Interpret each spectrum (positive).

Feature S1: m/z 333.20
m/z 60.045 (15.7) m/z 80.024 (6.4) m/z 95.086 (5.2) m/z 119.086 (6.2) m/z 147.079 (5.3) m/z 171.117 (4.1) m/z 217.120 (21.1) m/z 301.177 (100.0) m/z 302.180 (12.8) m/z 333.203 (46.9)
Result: By mass alone: 119.086 C9H11+, 95.086 C7H11+, 60.045 C2H6NO+. No confident formula. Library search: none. Retention time: 4.1 min.

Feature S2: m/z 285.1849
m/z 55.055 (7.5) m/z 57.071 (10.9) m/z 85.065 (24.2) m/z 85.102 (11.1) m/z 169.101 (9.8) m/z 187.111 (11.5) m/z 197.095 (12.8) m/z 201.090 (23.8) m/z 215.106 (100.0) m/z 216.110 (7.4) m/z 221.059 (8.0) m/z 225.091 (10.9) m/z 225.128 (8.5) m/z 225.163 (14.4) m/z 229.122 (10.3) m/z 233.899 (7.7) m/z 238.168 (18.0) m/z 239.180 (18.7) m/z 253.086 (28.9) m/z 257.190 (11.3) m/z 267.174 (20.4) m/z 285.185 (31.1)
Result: By mass alone: 169.101 C13H13+, 85.102 C6H13+, 85.065 C5H9O+, 57.071 C4H9+, 55.055 C4H7+. No confident formula. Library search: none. Retention time: 4.2 min.

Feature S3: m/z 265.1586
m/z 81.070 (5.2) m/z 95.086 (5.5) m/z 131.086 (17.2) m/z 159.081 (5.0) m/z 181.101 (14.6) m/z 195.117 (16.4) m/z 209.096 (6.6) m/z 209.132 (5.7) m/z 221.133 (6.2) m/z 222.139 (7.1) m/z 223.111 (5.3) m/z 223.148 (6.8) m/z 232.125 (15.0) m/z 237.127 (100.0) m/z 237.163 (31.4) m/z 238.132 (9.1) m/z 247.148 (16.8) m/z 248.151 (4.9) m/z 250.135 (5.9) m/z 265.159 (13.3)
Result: By mass alone: 131.086 C10H11+, 95.086 C7H11+, 81.070 C6H9+. No confident formula. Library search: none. Retention time: 4.2 min.

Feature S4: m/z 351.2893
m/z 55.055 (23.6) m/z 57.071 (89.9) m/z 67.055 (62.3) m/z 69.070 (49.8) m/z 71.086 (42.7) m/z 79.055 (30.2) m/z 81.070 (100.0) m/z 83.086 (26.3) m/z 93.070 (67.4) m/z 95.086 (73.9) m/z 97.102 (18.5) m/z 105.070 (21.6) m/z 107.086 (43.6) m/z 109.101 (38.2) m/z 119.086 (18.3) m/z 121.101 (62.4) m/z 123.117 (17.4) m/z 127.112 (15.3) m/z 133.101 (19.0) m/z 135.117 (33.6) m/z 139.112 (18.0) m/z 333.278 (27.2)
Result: By mass alone: 139.112 C9H15O+, 135.117 C10H15+, 133.101 C10H13+, 127.112 C8H15O+, 123.117 C9H15+, 119.086 C9H11+, 109.101 C8H13+, 107.086 C8H11+, 105.070 C8H9+, 97.102 C7H13+, 95.086 C7H11+, 93.070 C7H9+, 83.086 C6H11+, 81.070 C6H9+, 79.055 C6H7+, 71.086 C5H11+, 69.070 C5H9+, 67.055 C5H7+, 55.055 C4H7+. No confident formula. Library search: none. Retention time: 4.2 min.

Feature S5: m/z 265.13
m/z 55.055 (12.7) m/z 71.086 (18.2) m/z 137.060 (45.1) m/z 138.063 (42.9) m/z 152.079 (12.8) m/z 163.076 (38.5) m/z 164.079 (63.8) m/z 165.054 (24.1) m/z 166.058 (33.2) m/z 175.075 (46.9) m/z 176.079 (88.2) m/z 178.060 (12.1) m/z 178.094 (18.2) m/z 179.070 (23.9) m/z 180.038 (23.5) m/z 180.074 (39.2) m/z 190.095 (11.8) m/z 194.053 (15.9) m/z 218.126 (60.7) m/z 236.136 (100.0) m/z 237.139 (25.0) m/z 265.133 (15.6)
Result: By mass alone: 71.086 C5H11+. No confident formula. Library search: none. Retention time: 4.2 min.

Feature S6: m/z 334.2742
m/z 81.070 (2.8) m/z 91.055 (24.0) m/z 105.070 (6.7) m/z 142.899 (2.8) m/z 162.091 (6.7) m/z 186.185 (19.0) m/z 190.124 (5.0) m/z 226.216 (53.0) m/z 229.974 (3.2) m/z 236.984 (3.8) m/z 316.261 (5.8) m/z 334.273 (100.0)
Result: By mass alone: 105.070 C8H9+, 91.055 C7H7+, 81.070 C6H9+. Often a marker: 91.055 (benzyl or tropylium); isomers are possible. No confident formula. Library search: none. Retention time: 4.4 min.

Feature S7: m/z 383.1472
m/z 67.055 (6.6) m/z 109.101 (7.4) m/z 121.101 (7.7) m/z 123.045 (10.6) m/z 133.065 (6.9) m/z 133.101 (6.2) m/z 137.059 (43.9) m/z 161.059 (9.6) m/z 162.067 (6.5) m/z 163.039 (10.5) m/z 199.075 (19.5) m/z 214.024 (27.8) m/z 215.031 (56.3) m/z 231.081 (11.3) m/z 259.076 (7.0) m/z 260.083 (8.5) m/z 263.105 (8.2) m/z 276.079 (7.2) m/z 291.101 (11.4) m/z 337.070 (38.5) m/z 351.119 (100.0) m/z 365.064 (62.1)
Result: By mass alone: 133.101 C10H13+, 123.045 C7H7O2+, 109.101 C8H13+, 67.055 C5H7+. No confident formula. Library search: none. Retention time: 4.4 min.

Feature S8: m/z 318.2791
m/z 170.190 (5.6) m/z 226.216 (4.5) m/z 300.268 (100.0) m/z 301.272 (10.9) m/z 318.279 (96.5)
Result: By mass alone: 170.190 C11H24N+. No confident formula. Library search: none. Retention time: 4.4 min.

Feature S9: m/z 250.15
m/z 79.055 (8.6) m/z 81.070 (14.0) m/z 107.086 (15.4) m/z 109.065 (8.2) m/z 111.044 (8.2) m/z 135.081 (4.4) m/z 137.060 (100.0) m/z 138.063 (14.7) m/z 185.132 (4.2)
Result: No confident formula. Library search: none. Retention time: 4.4 min.

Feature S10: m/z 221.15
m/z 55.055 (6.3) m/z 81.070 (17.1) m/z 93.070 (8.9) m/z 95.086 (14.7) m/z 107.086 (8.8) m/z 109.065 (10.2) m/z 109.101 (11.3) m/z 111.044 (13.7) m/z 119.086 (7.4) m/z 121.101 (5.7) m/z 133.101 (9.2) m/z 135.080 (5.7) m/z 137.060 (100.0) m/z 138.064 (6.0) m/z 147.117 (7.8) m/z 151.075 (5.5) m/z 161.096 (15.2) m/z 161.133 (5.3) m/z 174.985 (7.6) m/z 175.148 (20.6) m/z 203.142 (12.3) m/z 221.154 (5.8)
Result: By mass alone: 109.101 C8H13+, 95.086 C7H11+, 81.070 C6H9+, 55.055 C4H7+. No confident formula. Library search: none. Retention time: 4.5 min.

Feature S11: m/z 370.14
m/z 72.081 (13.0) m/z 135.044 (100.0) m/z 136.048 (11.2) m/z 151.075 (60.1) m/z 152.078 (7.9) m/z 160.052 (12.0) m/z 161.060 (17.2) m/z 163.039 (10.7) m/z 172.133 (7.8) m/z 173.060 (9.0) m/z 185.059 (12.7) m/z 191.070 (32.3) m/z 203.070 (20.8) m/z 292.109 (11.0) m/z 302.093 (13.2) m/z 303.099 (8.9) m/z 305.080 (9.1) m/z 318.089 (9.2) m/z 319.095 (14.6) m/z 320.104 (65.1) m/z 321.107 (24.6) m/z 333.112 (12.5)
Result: By mass alone: 72.081 C4H10N+. No confident formula. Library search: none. Retention time: 4.5 min.

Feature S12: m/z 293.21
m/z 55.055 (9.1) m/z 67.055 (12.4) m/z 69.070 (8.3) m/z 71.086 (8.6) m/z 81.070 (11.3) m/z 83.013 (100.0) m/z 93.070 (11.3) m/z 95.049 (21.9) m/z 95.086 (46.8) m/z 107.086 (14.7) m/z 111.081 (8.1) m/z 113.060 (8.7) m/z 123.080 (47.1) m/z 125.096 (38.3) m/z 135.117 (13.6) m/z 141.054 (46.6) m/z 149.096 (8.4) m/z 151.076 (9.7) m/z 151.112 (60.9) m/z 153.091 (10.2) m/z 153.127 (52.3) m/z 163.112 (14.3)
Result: By mass alone: 151.112 C10H15O+, 151.076 C9H11O2+, 141.054 C7H9O3+, 135.117 C10H15+, 125.096 C8H13O+, 123.080 C8H11O+, 113.060 C6H9O2+, 111.081 C7H11O+, 107.086 C8H11+, 95.086 C7H11+, 95.049 C6H7O+, 93.070 C7H9+, 83.013 C4H3O2+, 81.070 C6H9+, 71.086 C5H11+, 69.070 C5H9+, 67.055 C5H7+, 55.055 C4H7+. No confident formula. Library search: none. Retention time: 4.6 min.

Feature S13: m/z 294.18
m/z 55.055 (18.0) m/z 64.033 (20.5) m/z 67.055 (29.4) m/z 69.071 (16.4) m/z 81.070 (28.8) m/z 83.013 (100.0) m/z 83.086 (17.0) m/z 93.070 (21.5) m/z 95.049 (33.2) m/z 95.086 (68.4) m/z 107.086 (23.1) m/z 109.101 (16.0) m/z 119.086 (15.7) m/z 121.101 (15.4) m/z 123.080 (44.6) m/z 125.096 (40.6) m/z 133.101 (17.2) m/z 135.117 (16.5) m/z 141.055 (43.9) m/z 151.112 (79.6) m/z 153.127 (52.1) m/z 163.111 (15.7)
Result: By mass alone: 153.127 C10H17O+, 151.112 C10H15O+, 141.055 C7H9O3+, 135.117 C10H15+, 133.101 C10H13+, 125.096 C8H13O+, 123.080 C8H11O+, 119.086 C9H11+, 109.101 C8H13+, 107.086 C8H11+, 95.086 C7H11+, 95.049 C6H7O+, 93.070 C7H9+, 83.086 C6H11+, 83.013 C4H3O2+, 81.070 C6H9+, 69.071 C5H9+, 67.055 C5H7+. No confident formula. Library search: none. Retention time: 4.6 min.

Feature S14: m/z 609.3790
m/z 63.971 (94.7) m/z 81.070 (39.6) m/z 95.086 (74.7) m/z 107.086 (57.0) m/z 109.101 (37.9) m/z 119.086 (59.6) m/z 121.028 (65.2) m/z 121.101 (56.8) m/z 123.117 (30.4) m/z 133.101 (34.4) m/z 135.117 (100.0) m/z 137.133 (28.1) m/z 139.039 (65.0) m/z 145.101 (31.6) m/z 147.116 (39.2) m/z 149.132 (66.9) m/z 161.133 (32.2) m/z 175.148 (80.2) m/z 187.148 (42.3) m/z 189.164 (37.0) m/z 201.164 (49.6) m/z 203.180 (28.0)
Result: By mass alone: 161.133 C12H17+, 145.101 C11H13+, 139.039 C7H7O3+, 137.133 C10H17+, 135.117 C10H15+, 133.101 C10H13+, 123.117 C9H15+, 119.086 C9H11+, 109.101 C8H13+, 107.086 C8H11+, 95.086 C7H11+, 81.070 C6H9+. No confident formula. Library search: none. Retention time: 4.7 min.

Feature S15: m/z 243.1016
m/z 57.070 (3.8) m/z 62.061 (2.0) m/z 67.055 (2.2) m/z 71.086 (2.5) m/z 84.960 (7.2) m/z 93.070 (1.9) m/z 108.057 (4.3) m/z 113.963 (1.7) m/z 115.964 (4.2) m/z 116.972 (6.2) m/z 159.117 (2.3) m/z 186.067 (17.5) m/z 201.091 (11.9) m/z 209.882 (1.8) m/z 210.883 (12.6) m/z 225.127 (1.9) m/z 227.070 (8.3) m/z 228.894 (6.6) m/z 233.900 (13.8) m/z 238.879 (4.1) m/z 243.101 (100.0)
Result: By mass alone: 93.070 C7H9+, 71.086 C5H11+, 62.061 C2H8NO+, 57.070 C4H9+. No confident formula. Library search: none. Retention time: 4.7 min.

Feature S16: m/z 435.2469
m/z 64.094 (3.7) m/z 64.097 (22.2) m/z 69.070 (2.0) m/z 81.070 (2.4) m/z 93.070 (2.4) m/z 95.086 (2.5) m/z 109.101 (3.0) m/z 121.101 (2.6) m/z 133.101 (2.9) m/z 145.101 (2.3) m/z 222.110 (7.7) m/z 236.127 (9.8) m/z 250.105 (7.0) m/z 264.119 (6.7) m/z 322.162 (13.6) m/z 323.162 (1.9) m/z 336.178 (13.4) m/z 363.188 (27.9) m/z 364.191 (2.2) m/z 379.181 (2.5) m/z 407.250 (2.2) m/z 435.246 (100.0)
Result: By mass alone: 145.101 C11H13+, 133.101 C10H13+, 109.101 C8H13+, 95.086 C7H11+, 93.070 C7H9+, 81.070 C6H9+, 69.070 C5H9+. No confident formula. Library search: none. Retention time: 4.8 min.

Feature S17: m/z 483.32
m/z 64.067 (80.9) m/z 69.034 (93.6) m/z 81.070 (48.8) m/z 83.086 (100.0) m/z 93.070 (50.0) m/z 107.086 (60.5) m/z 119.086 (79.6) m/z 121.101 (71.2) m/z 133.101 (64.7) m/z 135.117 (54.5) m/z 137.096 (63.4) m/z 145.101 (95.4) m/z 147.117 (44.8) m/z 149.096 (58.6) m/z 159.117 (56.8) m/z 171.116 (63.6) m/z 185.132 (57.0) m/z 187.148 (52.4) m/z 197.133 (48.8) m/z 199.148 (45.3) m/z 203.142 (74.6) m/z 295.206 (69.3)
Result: By mass alone: 159.117 C12H15+, 149.096 C10H13O+, 147.117 C11H15+, 145.101 C11H13+, 137.096 C9H13O+, 135.117 C10H15+, 133.101 C10H13+, 119.086 C9H11+, 107.086 C8H11+, 93.070 C7H9+, 83.086 C6H11+, 81.070 C6H9+, 69.034 C4H5O+. No confident formula. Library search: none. Retention time: 4.9 min.

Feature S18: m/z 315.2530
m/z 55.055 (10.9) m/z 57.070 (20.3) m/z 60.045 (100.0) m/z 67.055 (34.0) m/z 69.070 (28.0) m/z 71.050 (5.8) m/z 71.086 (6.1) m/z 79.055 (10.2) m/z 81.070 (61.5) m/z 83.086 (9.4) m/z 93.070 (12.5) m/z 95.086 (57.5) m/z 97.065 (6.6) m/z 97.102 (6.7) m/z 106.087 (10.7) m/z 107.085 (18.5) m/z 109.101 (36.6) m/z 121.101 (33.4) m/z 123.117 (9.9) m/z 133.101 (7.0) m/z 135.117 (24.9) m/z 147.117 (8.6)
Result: By mass alone: 123.117 C9H15+, 109.101 C8H13+, 107.085 C8H11+, 106.087 C4H12NO2+, 97.102 C7H13+, 97.065 C6H9O+, 95.086 C7H11+, 93.070 C7H9+, 83.086 C6H11+, 81.070 C6H9+, 79.055 C6H7+, 71.086 C5H11+, 71.050 C4H7O+, 69.070 C5H9+, 67.055 C5H7+, 60.045 C2H6NO+, 57.070 C4H9+. No confident formula. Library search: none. Retention time: 5.0 min.

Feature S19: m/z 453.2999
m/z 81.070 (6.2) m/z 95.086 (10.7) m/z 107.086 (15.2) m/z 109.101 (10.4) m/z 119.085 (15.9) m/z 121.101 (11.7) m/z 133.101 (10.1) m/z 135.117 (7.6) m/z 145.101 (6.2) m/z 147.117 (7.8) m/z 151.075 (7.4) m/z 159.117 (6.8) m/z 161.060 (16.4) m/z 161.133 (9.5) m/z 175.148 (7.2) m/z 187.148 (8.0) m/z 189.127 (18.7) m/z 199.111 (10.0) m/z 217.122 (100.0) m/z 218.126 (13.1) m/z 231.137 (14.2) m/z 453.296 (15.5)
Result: By mass alone: 161.133 C12H17+, 159.117 C12H15+, 147.117 C11H15+, 145.101 C11H13+, 135.117 C10H15+, 133.101 C10H13+, 119.085 C9H11+, 109.101 C8H13+, 107.086 C8H11+, 95.086 C7H11+, 81.070 C6H9+. No confident formula. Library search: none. Retention time: 5.0 min.

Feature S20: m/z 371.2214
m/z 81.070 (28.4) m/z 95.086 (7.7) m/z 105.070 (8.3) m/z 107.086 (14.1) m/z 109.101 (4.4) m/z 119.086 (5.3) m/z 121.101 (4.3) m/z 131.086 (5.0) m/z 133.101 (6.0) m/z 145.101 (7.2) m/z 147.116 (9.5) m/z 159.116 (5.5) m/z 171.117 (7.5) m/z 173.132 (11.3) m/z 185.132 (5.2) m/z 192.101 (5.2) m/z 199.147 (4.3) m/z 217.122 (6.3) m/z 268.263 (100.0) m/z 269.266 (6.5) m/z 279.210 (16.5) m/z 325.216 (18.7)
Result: By mass alone: 145.101 C11H13+, 133.101 C10H13+, 119.086 C9H11+, 107.086 C8H11+, 105.070 C8H9+, 95.086 C7H11+, 81.070 C6H9+. No confident formula. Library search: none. Retention time: 5.0 min.

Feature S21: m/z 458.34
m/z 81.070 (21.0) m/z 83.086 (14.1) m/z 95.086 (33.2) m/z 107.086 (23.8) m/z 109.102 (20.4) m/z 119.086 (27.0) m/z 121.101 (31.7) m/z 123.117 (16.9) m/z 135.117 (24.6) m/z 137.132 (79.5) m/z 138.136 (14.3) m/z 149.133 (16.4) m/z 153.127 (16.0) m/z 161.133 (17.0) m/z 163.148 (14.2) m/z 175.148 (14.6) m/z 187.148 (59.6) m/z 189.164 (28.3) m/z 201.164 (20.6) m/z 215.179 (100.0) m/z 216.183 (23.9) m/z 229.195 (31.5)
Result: By mass alone: 161.133 C12H17+, 149.133 C11H17+, 137.132 C10H17+, 135.117 C10H15+, 123.117 C9H15+, 119.086 C9H11+, 109.102 C8H13+, 107.086 C8H11+, 95.086 C7H11+, 83.086 C6H11+, 81.070 C6H9+. No confident formula. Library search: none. Retention time: 5.1 min.

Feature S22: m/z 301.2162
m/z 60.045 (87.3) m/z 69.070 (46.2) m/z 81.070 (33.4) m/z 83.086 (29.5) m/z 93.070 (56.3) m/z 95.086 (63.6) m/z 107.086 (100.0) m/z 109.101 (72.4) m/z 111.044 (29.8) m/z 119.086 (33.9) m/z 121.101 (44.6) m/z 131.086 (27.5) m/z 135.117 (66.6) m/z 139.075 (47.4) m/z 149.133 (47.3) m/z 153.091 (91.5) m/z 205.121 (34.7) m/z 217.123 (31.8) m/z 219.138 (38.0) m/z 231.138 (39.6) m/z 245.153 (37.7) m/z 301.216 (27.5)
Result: By mass alone: 149.133 C11H17+, 135.117 C10H15+, 131.086 C10H11+, 119.086 C9H11+, 111.044 C6H7O2+, 109.101 C8H13+, 107.086 C8H11+, 95.086 C7H11+, 93.070 C7H9+, 83.086 C6H11+, 81.070 C6H9+, 69.070 C5H9+. No confident formula. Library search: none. Retention time: 5.1 min.

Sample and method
Organism or sample type: Euphorbiaceae
Mass spectrometer: Q-Exactive Plus
Preparation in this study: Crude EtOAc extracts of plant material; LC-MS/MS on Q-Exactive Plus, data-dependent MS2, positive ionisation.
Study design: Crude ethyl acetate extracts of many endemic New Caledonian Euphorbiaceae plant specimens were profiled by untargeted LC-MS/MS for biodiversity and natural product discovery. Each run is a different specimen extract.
Extract: ethyl acetate
Setting: New Caledonia
Material: plant crude extract
Method: Q-Exactive Plus, ddMS2, positive mode
Study: New Caledonian Euphorbiaceae part2
